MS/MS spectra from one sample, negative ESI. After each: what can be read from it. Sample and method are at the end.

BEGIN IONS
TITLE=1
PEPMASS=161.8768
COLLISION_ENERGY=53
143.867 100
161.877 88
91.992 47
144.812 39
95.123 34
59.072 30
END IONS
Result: Likely inorganic or metal-containing ion. This scan alone may not settle the call. Estimated probability 0.78. Observed at 27.9 min.

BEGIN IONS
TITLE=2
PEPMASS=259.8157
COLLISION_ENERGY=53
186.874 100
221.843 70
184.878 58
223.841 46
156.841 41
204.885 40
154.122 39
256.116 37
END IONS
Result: Likely inorganic or metal-containing ion. Estimated probability 0.80. Observed at 27.7 min.

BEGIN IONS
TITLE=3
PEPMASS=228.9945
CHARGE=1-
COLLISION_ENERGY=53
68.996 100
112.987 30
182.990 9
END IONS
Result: Best ion formula, uncertain: C4H3F6O4-. Estimated probability 0.84. Observed at 27.8 min.
Peak assignments: m/z 182.990 C3HF6O2- (loss of CH2O2); m/z 68.996 CF3-

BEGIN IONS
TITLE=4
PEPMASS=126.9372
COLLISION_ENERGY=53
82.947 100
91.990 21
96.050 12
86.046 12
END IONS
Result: Likely inorganic or metal-containing ion. This scan alone may not settle the call. Estimated probability 0.78. Observed at 27.7 min.

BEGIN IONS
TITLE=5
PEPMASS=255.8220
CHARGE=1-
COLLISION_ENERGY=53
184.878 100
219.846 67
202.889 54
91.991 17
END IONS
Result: Likely inorganic or metal-containing ion. Estimated probability 0.80. Observed at 27.8 min.

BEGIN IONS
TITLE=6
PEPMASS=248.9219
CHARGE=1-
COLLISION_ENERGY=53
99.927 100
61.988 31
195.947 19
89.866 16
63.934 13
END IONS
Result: Likely inorganic or metal-containing ion. Estimated probability 0.65. Observed at 27.9 min.

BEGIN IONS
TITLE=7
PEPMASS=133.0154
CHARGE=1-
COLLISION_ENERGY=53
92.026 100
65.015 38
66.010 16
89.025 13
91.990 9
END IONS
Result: Best ion formula, uncertain: C5HN4O-. Some main peaks are unassigned, so the spectrum may be mixed. The spectrum may be mixed. Observed at 28.0 min.

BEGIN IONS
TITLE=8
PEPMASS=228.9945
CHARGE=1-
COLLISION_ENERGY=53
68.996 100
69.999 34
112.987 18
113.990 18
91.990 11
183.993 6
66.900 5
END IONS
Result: Composition C4H3F6O4-; not identified further. Likely class: Organooxygen compounds. This scan alone may not settle the call. Estimated probability 0.97. Observed at 27.9 min.
Peak assignments: m/z 68.996 CF3-

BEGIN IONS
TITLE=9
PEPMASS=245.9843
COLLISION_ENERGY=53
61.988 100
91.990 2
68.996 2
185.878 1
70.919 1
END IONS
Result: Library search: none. Candidate ion formulas, none certain: C4H9NO7PS-, score 0.23. Observed at 27.8 min.

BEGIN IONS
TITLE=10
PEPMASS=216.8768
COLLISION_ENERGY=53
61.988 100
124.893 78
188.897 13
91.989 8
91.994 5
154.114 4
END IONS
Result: Likely inorganic or metal-containing ion. Estimated probability 0.80. Observed at 28.0 min.

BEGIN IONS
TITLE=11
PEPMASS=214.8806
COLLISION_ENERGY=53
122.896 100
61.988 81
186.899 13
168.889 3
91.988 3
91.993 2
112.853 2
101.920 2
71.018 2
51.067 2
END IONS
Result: Likely inorganic or metal-containing ion. Estimated probability 0.80. Observed at 28.0 min.

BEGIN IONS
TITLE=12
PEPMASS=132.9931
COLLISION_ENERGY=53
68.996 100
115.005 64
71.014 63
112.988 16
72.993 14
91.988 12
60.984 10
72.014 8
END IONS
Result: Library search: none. No confident formula. Small ions: 71.014 C3H3O2-. The spectrum may be mixed. Observed at 28.1 min.

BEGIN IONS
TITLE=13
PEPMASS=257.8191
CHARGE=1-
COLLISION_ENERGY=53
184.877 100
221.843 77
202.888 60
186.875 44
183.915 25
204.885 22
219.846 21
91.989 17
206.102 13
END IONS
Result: Likely inorganic or metal-containing ion. Estimated probability 0.80. Observed at 27.8 min.

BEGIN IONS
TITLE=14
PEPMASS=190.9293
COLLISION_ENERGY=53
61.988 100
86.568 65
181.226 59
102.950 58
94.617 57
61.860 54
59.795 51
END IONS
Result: Likely inorganic or metal-containing ion. This scan alone may not settle the call. Estimated probability 0.78. Observed at 27.9 min.

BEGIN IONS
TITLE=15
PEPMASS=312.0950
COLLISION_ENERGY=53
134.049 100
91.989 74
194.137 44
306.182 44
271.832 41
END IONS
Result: [M+HCOO]- of C10H13N5O4; a weak lead is Adenosine, Nc1ncnc2c1ncn2C1OC(CO)C(O)C1O or something close to it. Observed at 27.9 min.

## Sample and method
MS platform: Thermo Q Exactive Orbitrap
Preparation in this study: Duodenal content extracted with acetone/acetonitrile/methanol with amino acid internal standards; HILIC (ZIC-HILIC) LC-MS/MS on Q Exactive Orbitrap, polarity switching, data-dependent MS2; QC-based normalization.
Sample: run type: pooled QC; treatment group: Quality Control; sample source: Quality Control; material: Duodenum; chromatography: HILIC; Merck SeQuant ZIC-HILIC (150 x 2.1 mm, 5 µm)
Title: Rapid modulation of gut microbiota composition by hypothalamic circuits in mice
